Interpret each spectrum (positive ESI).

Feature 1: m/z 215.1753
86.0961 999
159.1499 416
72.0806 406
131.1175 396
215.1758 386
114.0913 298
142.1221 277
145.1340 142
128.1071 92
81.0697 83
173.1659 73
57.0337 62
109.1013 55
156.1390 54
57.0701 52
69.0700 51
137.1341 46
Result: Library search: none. No formula scored well. Small ions: 142.1221 C8H16NO+, 131.1175 C6H15N2O+, 128.1071 C7H14NO+, 114.0913 C6H12NO+, 109.1013 C8H13+, 86.0961 C5H12N+, 81.0697 C6H9+, 72.0806 C4H10N+, 69.0700 C5H9+, 57.0701 C4H9+, 57.0337 C3H5O+. Eluted at 260 s.

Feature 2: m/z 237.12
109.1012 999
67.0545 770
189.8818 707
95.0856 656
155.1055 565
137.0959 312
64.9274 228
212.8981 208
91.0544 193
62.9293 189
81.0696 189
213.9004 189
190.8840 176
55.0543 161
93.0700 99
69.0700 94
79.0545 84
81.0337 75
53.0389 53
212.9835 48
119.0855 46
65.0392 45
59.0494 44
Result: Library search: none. No formula scored well. Small ions: 137.0959 C9H13O+, 109.1012 C8H13+, 95.0856 C7H11+, 93.0700 C7H9+, 81.0696 C6H9+, 81.0337 C5H5O+, 79.0545 C6H7+, 69.0700 C5H9+, 67.0545 C5H7+, 55.0543 C4H7+, 53.0389 C4H5+. Eluted at 266 s.

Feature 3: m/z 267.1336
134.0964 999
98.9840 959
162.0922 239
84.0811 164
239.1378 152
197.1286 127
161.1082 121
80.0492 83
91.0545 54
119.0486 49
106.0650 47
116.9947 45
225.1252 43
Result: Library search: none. No formula scored well. Small ions: 134.0964 C9H12N+, 91.0545 C7H7+, 84.0811 C5H10N+, 80.0492 C5H6N+. Eluted at 260 s.

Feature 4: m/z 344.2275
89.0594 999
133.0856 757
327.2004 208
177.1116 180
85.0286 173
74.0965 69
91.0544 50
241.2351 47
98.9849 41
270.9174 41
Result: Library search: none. No formula scored well. Small ions: 133.0856 C6H13O3+, 89.0594 C4H9O2+, 85.0286 C4H5O2+, 74.0965 C4H12N+. Eluted at 263 s.

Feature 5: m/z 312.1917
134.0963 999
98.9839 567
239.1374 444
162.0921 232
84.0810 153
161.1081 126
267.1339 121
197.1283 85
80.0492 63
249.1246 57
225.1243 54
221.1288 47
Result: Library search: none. No formula scored well. Small ions: 134.0963 C9H12N+, 84.0810 C5H10N+, 80.0492 C5H6N+. Eluted at 261 s.

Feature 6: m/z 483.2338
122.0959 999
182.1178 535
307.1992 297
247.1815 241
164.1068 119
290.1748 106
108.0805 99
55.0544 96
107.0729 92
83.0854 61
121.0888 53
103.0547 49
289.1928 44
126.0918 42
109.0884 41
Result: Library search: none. No formula scored well. Small ions: 164.1068 C10H14NO+, 122.0959 C8H12N+, 108.0805 C7H10N+, 83.0854 C6H11+, 55.0544 C4H7+. Eluted at 262 s.

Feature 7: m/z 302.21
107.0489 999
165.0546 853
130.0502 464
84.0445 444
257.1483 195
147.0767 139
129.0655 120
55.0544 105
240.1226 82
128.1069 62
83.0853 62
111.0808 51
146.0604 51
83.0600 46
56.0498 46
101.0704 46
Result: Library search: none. No formula scored well. Small ions: 128.1069 C7H14NO+, 111.0808 C7H11O+, 107.0489 C7H7O+, 84.0445 C4H6NO+, 83.0853 C6H11+, 55.0544 C4H7+. Eluted at 266 s.

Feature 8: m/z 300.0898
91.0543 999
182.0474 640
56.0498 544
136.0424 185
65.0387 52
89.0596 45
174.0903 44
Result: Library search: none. No formula scored well. Small ions: 91.0543 C7H7+, 65.0387 C5H5+, 56.0498 C3H6N+. Eluted at 263 s.

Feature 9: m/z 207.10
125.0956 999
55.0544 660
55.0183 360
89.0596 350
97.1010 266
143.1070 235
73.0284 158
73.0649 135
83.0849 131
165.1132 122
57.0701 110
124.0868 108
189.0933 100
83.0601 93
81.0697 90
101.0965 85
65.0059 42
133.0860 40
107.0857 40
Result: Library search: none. No formula scored well. Small ions: 143.1070 C8H15O2+, 125.0956 C8H13O+, 124.0868 C6H10N3+, 101.0965 C6H13O+, 97.1010 C7H13+, 89.0596 C4H9O2+, 83.0601 C4H7N2+, 81.0697 C6H9+, 73.0649 C4H9O+, 73.0284 C3H5O2+, 57.0701 C4H9+, 55.0544 C4H7+. Eluted at 261 s.

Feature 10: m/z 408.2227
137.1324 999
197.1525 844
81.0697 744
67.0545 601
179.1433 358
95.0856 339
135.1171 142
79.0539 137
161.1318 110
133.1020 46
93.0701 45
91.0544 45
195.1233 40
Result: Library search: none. No formula scored well. Small ions: 137.1324 C10H17+, 135.1171 C10H15+, 95.0856 C7H11+, 81.0697 C6H9+, 79.0539 C6H7+, 67.0545 C5H7+. Eluted at 262 s.

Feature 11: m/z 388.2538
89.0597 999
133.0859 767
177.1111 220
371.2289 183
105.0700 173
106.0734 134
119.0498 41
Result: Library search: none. No formula scored well. Small ions: 133.0859 C6H13O3+, 105.0700 C8H9+, 89.0597 C4H9O2+. Eluted at 260 s.

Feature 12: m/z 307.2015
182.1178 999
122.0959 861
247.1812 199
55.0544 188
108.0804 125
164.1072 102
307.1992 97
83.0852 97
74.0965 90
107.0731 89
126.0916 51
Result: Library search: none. No formula scored well. Small ions: 164.1072 C10H14NO+, 126.0916 C7H12NO+, 122.0959 C8H12N+, 108.0804 C7H10N+, 83.0852 C6H11+, 74.0965 C4H12N+, 55.0544 C4H7+. Eluted at 264 s.

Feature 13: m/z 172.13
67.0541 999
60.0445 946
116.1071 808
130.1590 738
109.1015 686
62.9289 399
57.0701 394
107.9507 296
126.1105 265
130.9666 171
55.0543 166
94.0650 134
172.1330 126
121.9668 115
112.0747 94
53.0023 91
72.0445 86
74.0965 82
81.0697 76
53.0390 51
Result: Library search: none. No formula scored well. Small ions: 116.1071 C6H14NO+, 74.0965 C4H12N+. Eluted at 263 s.

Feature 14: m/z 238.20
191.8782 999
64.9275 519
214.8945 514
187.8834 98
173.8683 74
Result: Likely inorganic or metal-containing ion. (p = 0.80). Eluted at 262 s.

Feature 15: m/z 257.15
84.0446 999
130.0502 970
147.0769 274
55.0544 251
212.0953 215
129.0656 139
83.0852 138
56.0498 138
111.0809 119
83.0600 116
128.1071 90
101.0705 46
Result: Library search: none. No formula scored well. Small ions: 130.0502 C5H8NO3+, 129.0656 C5H9N2O2+, 128.1071 C7H14NO+, 84.0446 C4H6NO+, 83.0852 C6H11+, 83.0600 C4H7N2+, 56.0498 C3H6N+, 55.0544 C4H7+. Eluted at 263 s.

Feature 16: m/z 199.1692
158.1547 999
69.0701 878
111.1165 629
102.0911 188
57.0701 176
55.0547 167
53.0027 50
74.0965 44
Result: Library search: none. No formula scored well. Small ions: 111.1165 C8H15+, 69.0701 C5H9+, 57.0701 C4H9+. Eluted at 262 s.

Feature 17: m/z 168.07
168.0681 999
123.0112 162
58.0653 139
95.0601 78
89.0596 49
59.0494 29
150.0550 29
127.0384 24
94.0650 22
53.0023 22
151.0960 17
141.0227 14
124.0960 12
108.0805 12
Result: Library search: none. No formula scored well. Small ions: 108.0805 C7H10N+, 95.0601 C5H7N2+, 94.0650 C6H8N+, 89.0596 C4H9O2+, 59.0494 C3H7O+, 58.0653 C3H8N+. Eluted at 259 s.

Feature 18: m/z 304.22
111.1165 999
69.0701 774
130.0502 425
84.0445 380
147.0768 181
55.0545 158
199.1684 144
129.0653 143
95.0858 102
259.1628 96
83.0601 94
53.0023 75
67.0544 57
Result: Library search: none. No formula scored well. Small ions: 95.0858 C7H11+, 84.0445 C4H6NO+, 83.0601 C4H7N2+, 69.0701 C5H9+, 67.0544 C5H7+, 55.0545 C4H7+. Eluted at 267 s.

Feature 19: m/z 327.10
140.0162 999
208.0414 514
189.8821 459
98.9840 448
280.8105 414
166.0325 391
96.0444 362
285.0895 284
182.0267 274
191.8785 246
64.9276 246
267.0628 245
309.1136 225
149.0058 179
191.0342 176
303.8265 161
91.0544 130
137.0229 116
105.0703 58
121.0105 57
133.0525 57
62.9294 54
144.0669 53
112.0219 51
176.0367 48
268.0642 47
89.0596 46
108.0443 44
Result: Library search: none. No formula scored well. Small ions: 105.0703 C8H9+, 96.0444 C5H6NO+, 91.0544 C7H7+. Eluted at 263 s.

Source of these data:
Source: Homo sapiens
MS platform: Q Exactive
Clinical group: resistant hypertension patients
Material: urine
Method: pHILIC, Q Exactive, positive mode MS/MS
Smoking: ExSmoker
Extract: chloroform/methanol/water (1:3:1)
Data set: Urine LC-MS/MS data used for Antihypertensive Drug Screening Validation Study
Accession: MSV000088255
